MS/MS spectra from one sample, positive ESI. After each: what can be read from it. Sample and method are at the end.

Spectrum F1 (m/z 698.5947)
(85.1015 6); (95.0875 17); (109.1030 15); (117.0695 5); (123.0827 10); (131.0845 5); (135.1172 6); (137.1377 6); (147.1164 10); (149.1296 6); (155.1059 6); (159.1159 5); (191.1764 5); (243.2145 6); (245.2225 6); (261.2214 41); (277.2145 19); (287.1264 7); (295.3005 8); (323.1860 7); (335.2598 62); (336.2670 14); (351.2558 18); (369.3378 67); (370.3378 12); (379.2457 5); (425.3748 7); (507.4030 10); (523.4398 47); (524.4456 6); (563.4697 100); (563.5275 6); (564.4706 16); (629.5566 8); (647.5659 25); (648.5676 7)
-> Small ions: 85.1015 C6H13+. RT 1124 s.

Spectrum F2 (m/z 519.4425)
(81.0694 5) (C6H9+); (83.0869 6) (C6H11+); (93.0695 11) (C7H9+); (95.0848 24) (C7H11+); (97.1003 9); (107.0862 5) (C8H11+); (109.1027 15) (C8H13+); (111.1213 9); (121.0650 24) (C8H9O+); (123.0808 10) (C8H11O+); (123.1171 14); (125.1336 8) (C9H17+); (137.0961 68) (C9H13O+); (137.1327 8) (C10H17+); (139.0763 12) (C8H11O2+); (141.0913 25) (C8H13O2+); (142.1000 7); (151.1127 82) (C10H15O+); (152.1160 5); (155.1077 70) (C9H15O2+); (165.1293 27); (169.1232 100) (C10H17O2+); (170.1249 10); (183.1403 10); (257.2280 5) (C19H29+); (275.2412 13); (291.3038 5); (305.3200 5) (C22H41+); (351.3120 10); (363.3243 13); (398.3905 4); (459.4242 34) (C31H55O2+); (460.4232 4); (503.4090 8) (C32H55O4+); (503.4554 11); (519.4471 14) (C33H59O4+ precursor)
-> Tentative composition C33H59O4+. RT 1124 s.

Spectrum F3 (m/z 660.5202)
(81.0362 6); (91.0579 8); (93.0702 16) (C7H9+); (95.0860 24) (C7H11+); (96.0880 4); (97.1040 4); (109.0999 5); (121.0656 100) (C8H9O+); (122.0676 7); (123.0814 60) (C8H11O+); (123.1160 7); (135.1147 5); (139.0770 13) (C8H11O2+); (141.0926 24) (C8H13O2+); (151.1124 13) (C10H15O+); (212.1399 6); (261.1526 6); (291.2238 5); (373.3138 4) (C25H41O2+); (397.3838 4) (C29H49+); (415.3990 9); (425.3822 7) (C30H49O+); (443.3896 55) (C30H51O2+); (444.3883 16) (C29H50NO2+); (503.4089 8) (C32H55O4+); (583.4780 22) (C38H63O4+); (584.4762 7); (643.5898 10); (644.5844 6)
-> Tentative composition C40H70NO6+. RT 1127 s.

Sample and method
Source given for the study: eudicotyledons
Instrument: Maxis II q-TOF
Preparation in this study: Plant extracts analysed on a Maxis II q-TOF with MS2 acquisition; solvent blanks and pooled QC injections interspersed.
Dataset: Various plant parts
